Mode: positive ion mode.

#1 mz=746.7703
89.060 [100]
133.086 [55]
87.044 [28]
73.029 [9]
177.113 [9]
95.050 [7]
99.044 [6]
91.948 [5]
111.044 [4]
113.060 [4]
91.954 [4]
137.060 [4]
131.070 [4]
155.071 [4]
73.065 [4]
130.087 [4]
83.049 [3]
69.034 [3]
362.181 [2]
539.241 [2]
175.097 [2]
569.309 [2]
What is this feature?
Not annotated. The spectrum may be mixed. Eluted at 73 s. Energy setting: 27.5.

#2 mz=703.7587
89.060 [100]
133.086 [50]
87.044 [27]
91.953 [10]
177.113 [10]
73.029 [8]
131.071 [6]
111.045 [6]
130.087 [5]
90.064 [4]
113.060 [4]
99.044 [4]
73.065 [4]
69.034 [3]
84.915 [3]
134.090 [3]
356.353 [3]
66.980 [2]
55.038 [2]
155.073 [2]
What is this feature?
No confident match or formula. Eluted at 73 s. Energy setting: 27.5.

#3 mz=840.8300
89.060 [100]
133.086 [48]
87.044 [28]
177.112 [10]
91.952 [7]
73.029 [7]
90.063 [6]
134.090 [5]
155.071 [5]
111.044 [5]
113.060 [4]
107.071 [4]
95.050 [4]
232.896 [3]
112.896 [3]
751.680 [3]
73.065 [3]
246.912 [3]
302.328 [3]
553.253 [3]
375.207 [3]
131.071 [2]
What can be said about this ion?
Unknown. The spectrum may be mixed. Eluted at 74 s. Energy setting: 27.5.

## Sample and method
Instrument: Thermo Q Exactive Orbitrap
Run type: pooled QC
This injection: chromatography: Reversed phase; Thermo Acclaim C30 (150 x 2.1mm,3um); material: Blood (plasma)
Project: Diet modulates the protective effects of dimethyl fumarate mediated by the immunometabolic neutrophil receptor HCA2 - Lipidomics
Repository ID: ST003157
